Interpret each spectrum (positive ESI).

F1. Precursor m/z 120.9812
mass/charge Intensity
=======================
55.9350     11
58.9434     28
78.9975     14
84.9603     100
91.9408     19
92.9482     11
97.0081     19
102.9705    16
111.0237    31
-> Likely inorganic or metal-containing ion. Estimated probability 0.80. The spectrum may be mixed. RT = 267 s Energy setting: 40.

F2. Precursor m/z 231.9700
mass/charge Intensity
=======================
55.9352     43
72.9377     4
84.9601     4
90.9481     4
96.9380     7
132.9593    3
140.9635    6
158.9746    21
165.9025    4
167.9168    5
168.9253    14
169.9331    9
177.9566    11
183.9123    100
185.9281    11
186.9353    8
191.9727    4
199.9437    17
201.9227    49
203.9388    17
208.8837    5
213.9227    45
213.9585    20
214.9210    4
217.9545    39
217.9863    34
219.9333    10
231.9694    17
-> Likely inorganic or metal-containing ion. Estimated probability 0.80. The spectrum may be mixed. RT = 267 s Energy setting: 40.

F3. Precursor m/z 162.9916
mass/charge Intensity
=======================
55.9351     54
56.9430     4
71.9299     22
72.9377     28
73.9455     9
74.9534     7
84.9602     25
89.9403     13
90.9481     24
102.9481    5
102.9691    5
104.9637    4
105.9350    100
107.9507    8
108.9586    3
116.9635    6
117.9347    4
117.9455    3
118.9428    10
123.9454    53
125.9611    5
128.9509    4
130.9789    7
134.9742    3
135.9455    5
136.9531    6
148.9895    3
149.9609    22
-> Likely inorganic or metal-containing ion. Estimated probability 0.80. The spectrum may be mixed. RT = 267 s Energy setting: 40.

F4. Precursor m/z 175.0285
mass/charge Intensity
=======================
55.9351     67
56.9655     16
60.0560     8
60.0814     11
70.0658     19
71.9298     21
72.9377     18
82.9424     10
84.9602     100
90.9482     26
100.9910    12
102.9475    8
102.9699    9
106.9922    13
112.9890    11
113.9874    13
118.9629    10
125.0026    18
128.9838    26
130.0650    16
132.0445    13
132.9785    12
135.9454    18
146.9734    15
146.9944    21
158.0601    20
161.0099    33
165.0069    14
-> Likely inorganic or metal-containing ion. Estimated probability 0.80. The spectrum may be mixed. RT = 267 s Energy setting: 40.

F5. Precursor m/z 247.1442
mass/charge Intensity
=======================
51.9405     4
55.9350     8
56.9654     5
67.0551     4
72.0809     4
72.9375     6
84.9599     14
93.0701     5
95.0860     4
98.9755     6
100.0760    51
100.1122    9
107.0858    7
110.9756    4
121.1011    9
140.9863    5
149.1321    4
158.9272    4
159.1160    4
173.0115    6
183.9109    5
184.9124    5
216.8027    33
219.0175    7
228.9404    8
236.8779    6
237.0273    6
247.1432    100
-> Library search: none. No formula scored well. Fragments with one fitting formula: 149.1321 C11H17+, 121.1011 C9H13+, 107.0858 C8H11+, 100.1122 C6H14N+, 100.0760 C5H10NO+, 95.0860 C7H11+, 93.0701 C7H9+, 72.0809 C4H10N+, 67.0551 C5H7+. The spectrum may be mixed. RT = 267 s Energy setting: 40.

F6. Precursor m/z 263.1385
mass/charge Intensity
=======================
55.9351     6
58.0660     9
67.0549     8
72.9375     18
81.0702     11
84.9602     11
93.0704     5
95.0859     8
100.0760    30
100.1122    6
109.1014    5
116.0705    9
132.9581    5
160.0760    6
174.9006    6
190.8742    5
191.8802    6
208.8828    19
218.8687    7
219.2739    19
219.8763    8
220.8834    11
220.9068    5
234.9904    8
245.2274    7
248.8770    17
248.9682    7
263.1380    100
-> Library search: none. No formula scored well. Fragments with one fitting formula: 116.0705 C5H10NO2+, 109.1014 C8H13+, 100.1122 C6H14N+, 100.0760 C5H10NO+, 95.0859 C7H11+, 93.0704 C7H9+, 81.0702 C6H9+, 67.0549 C5H7+, 58.0660 C3H8N+. The spectrum may be mixed. RT = 267 s Energy setting: 40.

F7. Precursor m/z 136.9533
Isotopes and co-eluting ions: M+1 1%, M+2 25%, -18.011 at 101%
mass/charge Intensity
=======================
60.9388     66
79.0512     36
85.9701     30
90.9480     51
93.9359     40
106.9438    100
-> Likely inorganic or metal-containing ion. Estimated probability 0.80. RT = 268 s Energy setting: 40.

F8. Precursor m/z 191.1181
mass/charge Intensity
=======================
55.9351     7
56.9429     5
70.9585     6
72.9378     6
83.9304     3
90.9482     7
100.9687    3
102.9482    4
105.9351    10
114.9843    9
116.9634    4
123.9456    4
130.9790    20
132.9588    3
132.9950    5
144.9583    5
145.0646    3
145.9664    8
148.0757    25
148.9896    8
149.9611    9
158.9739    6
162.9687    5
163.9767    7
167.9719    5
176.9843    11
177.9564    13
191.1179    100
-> Likely inorganic or metal-containing ion. Estimated probability 0.80. The spectrum may be mixed. RT = 268 s Energy setting: 40.

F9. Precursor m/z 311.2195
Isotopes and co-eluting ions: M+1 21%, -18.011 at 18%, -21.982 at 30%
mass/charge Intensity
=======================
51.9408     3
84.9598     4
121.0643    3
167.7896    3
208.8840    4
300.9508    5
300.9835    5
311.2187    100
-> Tentative composition C16H32NaO4+. This ion alone may not settle the call. RT = 268 s Energy setting: 40.

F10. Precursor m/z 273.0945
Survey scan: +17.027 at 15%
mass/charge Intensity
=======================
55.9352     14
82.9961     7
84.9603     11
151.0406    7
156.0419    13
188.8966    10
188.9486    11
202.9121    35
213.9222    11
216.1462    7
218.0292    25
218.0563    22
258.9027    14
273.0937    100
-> Likely inorganic or metal-containing ion. A better scan would help confirm this. Estimated probability 0.78. RT = 268 s Energy setting: 40.

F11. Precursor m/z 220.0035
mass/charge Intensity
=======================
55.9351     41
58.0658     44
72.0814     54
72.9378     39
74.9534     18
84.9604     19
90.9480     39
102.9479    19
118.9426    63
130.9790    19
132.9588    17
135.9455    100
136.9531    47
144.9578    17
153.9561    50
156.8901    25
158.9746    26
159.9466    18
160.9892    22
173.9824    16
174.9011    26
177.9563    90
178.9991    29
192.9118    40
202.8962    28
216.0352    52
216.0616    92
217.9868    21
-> Likely inorganic or metal-containing ion. Estimated probability 0.80. The spectrum may be mixed. RT = 268 s Energy setting: 40.

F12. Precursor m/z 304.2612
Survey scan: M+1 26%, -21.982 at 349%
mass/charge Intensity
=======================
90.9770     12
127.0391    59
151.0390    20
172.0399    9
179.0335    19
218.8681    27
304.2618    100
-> The ion is C18H35NNaO+. This ion alone may not settle the call. RT = 268 s Energy setting: 40.

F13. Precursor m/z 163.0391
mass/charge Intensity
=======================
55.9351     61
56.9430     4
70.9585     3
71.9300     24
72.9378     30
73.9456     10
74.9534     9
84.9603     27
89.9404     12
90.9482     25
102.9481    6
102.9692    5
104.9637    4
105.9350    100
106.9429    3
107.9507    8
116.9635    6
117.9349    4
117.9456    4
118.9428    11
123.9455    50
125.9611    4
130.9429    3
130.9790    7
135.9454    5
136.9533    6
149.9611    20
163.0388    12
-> Likely inorganic or metal-containing ion. Estimated probability 0.80. The spectrum may be mixed. RT = 268 s Energy setting: 40.

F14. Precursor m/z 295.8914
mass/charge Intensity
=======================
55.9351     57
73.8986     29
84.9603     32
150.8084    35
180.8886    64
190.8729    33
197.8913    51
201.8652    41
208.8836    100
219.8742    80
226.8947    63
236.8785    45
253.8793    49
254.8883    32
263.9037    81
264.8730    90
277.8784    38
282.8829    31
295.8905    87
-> Likely inorganic or metal-containing ion. Estimated probability 0.80. The spectrum may be mixed. RT = 269 s Energy setting: 40.

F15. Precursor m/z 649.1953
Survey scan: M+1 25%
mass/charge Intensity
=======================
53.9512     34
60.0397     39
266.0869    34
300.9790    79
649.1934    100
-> The ion is C25H38NaO18+. A better scan would help confirm this. RT = 269 s Energy setting: 40.

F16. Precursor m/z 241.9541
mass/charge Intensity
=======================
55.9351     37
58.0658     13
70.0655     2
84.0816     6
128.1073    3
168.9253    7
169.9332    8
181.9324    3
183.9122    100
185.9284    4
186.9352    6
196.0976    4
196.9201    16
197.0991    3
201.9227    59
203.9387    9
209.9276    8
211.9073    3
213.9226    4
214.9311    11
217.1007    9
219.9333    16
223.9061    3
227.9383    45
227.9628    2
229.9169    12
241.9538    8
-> Likely inorganic or metal-containing ion. Estimated probability 0.80. RT = 269 s Energy setting: 40.

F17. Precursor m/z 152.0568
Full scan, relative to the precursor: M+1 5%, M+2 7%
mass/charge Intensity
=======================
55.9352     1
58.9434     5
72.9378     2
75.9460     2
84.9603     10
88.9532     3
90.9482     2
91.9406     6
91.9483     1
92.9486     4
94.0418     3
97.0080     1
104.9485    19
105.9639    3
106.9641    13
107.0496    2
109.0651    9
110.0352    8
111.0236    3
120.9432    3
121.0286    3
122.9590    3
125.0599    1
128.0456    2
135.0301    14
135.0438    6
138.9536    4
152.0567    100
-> The ion is C5H6N5O+. RT = 269 s Energy setting: 40.

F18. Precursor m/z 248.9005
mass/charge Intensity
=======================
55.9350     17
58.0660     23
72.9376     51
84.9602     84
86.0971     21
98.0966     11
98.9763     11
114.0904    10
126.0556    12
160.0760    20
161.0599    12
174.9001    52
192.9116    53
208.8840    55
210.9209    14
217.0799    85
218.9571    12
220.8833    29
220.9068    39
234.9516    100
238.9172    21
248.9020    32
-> Likely inorganic or metal-containing ion. Estimated probability 0.80. The spectrum may be mixed. RT = 269 s Energy setting: 40.

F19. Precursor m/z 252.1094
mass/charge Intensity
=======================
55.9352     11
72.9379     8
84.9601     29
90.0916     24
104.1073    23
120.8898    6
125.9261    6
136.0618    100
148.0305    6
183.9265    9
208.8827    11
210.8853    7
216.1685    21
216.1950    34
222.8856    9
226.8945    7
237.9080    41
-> The ion is C10H14N5O3+. A better scan would help confirm this. The spectrum may be mixed. RT = 269 s Energy setting: 40.

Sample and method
Species: Triticum aestivum
Acquired on: Thermo Q Exactive HF-X Orbitrap
Strain: Zhengmai 7698
Extract: 80% methanol
Method: positive polarity, C18
Material: grain
This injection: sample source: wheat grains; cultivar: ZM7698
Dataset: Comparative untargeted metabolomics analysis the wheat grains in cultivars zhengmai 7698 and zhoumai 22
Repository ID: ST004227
